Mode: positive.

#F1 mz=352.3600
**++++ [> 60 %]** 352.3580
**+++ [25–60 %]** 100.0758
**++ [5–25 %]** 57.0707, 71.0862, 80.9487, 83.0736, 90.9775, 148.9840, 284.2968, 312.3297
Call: Ion formula probably C23H46NO+. A better scan would help confirm this. RT = 6.1 min

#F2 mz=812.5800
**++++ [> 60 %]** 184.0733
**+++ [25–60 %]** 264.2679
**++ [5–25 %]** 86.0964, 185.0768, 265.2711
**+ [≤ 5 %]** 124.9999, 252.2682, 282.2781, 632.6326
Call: Ion formula probably C45H83NO9P+. RT = 7.2 min.
Peak formulas, by exact mass: m/z 86.0964 C5H12N+; m/z 124.9999 C2H6O4P+; m/z 184.0733 C5H15NO4P+; m/z 252.2682 C17H34N+; m/z 264.2679 C18H34N+; m/z 282.2781 C18H36NO+

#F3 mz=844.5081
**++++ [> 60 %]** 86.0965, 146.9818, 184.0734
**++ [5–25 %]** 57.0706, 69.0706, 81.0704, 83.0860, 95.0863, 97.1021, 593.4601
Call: Fragments with one fitting formula: 97.1021 C7H13+, 95.0863 C7H11+, 86.0965 C5H12N+, 83.0860 C6H11+, 81.0704 C6H9+, 69.0706 C5H9+, 57.0706 C4H9+. RT = 7.3 min

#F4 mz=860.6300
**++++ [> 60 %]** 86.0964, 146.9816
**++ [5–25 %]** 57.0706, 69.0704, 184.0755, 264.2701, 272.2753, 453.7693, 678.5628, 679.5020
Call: Fragments with one fitting formula: 86.0964 C5H12N+, 69.0704 C5H9+, 57.0706 C4H9+. RT = 6.8 min

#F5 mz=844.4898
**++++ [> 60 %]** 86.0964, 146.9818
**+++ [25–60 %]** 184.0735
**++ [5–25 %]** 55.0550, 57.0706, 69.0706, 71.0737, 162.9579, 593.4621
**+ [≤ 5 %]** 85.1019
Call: Fragments with one fitting formula: 86.0964 C5H12N+, 69.0706 C5H9+, 57.0706 C4H9+, 55.0550 C4H7+. RT = 7.5 min

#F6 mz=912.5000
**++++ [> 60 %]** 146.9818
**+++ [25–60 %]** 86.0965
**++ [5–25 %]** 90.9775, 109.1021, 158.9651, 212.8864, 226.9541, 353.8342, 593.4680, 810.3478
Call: Fragments with one fitting formula: 109.1021 C8H13+, 86.0965 C5H12N+. RT = 7.5 min

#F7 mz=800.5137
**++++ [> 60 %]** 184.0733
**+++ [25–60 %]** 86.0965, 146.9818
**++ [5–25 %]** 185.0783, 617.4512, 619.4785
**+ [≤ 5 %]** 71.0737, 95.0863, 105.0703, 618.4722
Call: Ion formula probably C44H76NNaO8P+. Class: Glycerophospholipids. RT = 6.5 min.
Peak formulas, by exact mass: m/z 86.0965 C5H12N+; m/z 146.9818 C2H5NaO4P+

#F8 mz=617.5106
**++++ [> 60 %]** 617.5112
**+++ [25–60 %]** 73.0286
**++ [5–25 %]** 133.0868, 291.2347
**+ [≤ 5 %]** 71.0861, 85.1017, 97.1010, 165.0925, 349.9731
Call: Fragments with one fitting formula: 133.0868 C6H13O3+, 97.1010 C7H13+, 85.1017 C6H13+, 73.0286 C3H5O2+, 71.0861 C5H11+. RT = 6.4 min

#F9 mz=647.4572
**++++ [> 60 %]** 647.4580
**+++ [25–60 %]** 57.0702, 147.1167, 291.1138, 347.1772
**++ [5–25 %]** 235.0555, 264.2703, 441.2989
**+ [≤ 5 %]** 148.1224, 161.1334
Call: Ion C42H64O3P+, likely [M+H]+ of C42H63O3P; structure open. Class: Benzene and substituted derivatives. RT = 7.2 min.
Peak formulas, by exact mass: m/z 57.0702 C4H9+; m/z 147.1167 C11H15+; m/z 161.1334 C12H17+; m/z 291.1138 C16H20O3P+; m/z 647.4580 C42H64O3P+ precursor

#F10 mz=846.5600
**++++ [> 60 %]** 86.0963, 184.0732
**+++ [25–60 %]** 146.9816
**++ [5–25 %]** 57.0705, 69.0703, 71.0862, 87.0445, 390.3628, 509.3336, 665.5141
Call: Fragments with one fitting formula: 87.0445 C4H7O2+, 86.0963 C5H12N+, 71.0862 C5H11+, 69.0703 C5H9+, 57.0705 C4H9+. RT = 7.2 min

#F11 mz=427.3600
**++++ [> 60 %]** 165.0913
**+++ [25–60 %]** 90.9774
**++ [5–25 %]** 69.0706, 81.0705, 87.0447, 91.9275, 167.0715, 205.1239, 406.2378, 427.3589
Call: Fragments with one fitting formula: 87.0447 C4H7O2+, 81.0705 C6H9+, 69.0706 C5H9+. RT = 6.1 min

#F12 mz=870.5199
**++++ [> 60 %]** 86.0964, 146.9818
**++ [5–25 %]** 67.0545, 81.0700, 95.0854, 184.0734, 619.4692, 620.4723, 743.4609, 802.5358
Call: Fragments with one fitting formula: 95.0854 C7H11+, 86.0964 C5H12N+, 81.0700 C6H9+, 67.0545 C5H7+. RT = 7.7 min

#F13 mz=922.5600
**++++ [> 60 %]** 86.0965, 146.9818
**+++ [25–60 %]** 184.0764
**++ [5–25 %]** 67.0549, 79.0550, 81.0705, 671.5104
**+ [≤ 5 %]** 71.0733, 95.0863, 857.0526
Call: Fragments with one fitting formula: 86.0965 C5H12N+, 81.0705 C6H9+, 79.0550 C6H7+, 67.0549 C5H7+. RT = 7.6 min

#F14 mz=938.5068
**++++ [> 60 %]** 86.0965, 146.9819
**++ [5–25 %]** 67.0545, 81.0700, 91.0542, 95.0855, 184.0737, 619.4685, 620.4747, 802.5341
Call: Fragments with one fitting formula: 95.0855 C7H11+, 91.0542 C7H7+, 86.0965 C5H12N+, 81.0700 C6H9+, 67.0545 C5H7+. RT = 7.7 min

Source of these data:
Organism or sample type: Homo sapiens
Instrument: Q Exactive
Preparation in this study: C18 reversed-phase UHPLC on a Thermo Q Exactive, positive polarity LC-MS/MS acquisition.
Material: blood plasma
Method: C18 RP-UHPLC, positive mode, Q Exactive
Study: ONR HumanStudy
MassIVE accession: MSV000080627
